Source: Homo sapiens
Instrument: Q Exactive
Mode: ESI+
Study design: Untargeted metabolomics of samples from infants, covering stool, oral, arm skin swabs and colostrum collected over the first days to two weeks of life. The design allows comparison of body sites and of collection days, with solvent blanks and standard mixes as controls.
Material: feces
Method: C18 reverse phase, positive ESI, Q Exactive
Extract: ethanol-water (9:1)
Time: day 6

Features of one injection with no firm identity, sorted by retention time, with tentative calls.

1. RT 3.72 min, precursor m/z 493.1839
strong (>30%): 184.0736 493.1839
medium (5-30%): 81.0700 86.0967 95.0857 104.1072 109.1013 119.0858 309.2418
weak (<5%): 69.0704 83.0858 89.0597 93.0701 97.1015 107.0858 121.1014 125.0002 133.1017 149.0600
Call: Low-mass fragments fit 121.1014 C9H13+, 119.0858 C9H11+, 109.1013 C8H13+, 107.0858 C8H11+, 104.1072 C5H14NO+, 95.0857 C7H11+, 86.0967 C5H12N+, 81.0700 C6H9+.

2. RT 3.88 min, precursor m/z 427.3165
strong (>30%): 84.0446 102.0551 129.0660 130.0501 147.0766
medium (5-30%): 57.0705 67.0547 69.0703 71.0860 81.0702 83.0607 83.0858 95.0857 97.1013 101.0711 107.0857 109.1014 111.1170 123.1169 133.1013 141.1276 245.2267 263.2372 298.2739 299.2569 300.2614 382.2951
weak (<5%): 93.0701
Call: Neutral losses: C5H7NO3 to 298.2739. C23H43N2O5+; most likely C23H42N2O5 as [M+H]+. No structure assigned. Class: Carboxylic acids and derivatives. A better scan would help confirm this.

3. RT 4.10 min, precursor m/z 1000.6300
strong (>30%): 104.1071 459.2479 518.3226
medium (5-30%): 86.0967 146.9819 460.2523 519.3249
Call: Low-mass fragments fit 104.1071 C5H14NO+, 86.0967 C5H12N+.

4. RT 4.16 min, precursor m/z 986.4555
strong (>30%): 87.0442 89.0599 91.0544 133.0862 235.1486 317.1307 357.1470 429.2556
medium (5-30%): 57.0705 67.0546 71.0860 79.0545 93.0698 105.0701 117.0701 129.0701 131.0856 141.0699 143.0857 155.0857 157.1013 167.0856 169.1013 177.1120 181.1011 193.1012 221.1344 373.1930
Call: Low-mass fragments fit 155.0857 C12H11+, 129.0701 C10H9+, 117.0701 C9H9+, 93.0698 C7H9+, 91.0544 C7H7+, 89.0599 C4H9O2+, 87.0442 C4H7O2+, 71.0860 C5H11+.

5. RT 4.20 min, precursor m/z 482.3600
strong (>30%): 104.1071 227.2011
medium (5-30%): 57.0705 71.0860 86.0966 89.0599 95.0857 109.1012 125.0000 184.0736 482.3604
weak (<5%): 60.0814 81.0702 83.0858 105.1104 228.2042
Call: Main product ions: 227.2011 C14H27O2+, 184.0736 C5H15NO4P+, 104.1071 C5H14NO+. C24H53NO6P+; most likely C24H52NO6P as [M+H]+. No structure assigned.

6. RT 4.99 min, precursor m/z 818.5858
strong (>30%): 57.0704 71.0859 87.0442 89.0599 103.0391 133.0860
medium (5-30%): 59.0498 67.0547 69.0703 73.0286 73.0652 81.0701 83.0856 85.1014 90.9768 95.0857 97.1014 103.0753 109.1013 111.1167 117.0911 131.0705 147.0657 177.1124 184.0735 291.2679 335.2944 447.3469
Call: Low-mass fragments fit 103.0391 C4H7O3+, 95.0857 C7H11+, 89.0599 C4H9O2+, 87.0442 C4H7O2+, 85.1014 C6H13+, 81.0701 C6H9+, 71.0859 C5H11+, 57.0704 C4H9+.

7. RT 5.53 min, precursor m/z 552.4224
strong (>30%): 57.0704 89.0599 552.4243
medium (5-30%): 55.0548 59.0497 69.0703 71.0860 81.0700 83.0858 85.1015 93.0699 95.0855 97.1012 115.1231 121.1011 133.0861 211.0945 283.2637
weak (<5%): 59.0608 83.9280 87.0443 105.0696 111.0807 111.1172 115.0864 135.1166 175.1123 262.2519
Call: Low-mass fragments fit 97.1012 C7H13+, 95.0855 C7H11+, 89.0599 C4H9O2+, 83.0858 C6H11+, 81.0700 C6H9+, 71.0860 C5H11+, 69.0703 C5H9+, 57.0704 C4H9+.

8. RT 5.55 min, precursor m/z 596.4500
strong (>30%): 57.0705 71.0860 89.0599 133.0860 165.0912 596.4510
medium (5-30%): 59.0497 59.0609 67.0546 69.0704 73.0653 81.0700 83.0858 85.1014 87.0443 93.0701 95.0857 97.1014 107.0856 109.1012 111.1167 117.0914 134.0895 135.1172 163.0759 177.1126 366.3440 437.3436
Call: Low-mass fragments fit 95.0857 C7H11+, 89.0599 C4H9O2+, 87.0443 C4H7O2+, 85.1014 C6H13+, 71.0860 C5H11+, 69.0704 C5H9+, 59.0609 C2H7N2+, 57.0705 C4H9+.

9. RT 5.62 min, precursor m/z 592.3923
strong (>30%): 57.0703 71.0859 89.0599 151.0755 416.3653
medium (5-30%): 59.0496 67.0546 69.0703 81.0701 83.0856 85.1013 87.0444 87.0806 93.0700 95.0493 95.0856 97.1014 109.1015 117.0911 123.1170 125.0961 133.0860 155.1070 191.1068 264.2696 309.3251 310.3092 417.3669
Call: Low-mass fragments fit 95.0856 C7H11+, 93.0700 C7H9+, 89.0599 C4H9O2+, 85.1013 C6H13+, 71.0859 C5H11+, 69.0703 C5H9+, 59.0496 C3H7O+, 57.0703 C4H9+.

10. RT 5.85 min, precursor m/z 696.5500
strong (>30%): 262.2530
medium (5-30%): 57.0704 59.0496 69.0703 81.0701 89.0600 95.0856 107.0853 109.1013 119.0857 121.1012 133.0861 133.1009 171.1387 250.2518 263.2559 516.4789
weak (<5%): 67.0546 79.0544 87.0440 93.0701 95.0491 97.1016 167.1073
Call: Low-mass fragments fit 171.1387 C10H19O2+, 133.1009 C10H13+, 109.1013 C8H13+, 107.0853 C8H11+, 95.0856 C7H11+, 89.0600 C4H9O2+, 81.0701 C6H9+, 59.0496 C3H7O+.

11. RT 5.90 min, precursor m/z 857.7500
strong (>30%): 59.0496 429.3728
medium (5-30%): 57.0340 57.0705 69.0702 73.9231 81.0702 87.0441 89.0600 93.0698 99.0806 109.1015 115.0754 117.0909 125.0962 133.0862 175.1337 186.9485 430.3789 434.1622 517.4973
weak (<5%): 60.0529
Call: Low-mass fragments fit 109.1015 C8H13+, 93.0698 C7H9+, 89.0600 C4H9O2+, 87.0441 C4H7O2+, 81.0702 C6H9+, 59.0496 C3H7O+, 57.0705 C4H9+, 57.0340 C3H5O+.

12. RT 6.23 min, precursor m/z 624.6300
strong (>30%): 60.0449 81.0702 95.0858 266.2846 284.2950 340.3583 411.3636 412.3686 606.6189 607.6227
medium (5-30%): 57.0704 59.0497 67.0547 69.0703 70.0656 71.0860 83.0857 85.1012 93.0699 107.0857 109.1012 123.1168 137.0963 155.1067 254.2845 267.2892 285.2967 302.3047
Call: Neutral losses: H2O to 606.6189. Main product ions: 606.6189 C40H80NO2+, 340.3583 C22H46NO+, 284.2950 C18H38NO+, 266.2846 C18H36N+, 81.0702 C6H9+, 60.0449 C2H6NO+. Composition C40H82NO3+; not identified further.

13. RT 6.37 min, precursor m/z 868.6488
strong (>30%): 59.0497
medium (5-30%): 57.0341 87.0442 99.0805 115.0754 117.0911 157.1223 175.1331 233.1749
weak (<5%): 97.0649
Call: Low-mass fragments fit 87.0442 C4H7O2+, 59.0497 C3H7O+, 57.0341 C3H5O+.

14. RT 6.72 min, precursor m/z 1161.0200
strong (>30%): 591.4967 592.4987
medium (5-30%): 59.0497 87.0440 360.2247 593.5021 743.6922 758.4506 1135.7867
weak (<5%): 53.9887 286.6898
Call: Low-mass fragments fit 87.0440 C4H7O2+, 59.0497 C3H7O+.

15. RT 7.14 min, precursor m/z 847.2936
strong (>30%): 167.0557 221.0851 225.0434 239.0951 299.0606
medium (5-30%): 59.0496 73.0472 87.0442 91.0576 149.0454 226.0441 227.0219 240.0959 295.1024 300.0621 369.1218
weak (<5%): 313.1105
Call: Reads as siloxane background ion.

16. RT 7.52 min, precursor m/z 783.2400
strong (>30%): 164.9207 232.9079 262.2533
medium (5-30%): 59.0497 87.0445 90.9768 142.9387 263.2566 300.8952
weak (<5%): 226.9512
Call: Low-mass fragments fit 87.0445 C4H7O2+, 59.0497 C3H7O+.

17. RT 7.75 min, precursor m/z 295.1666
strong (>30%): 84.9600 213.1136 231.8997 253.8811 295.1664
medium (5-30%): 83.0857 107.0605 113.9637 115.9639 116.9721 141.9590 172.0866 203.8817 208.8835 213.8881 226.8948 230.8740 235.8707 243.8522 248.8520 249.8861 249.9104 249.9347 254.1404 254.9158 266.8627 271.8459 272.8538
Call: Low-mass fragments fit 172.0866 C10H10N3+, 107.0605 C6H7N2+, 83.0857 C6H11+.
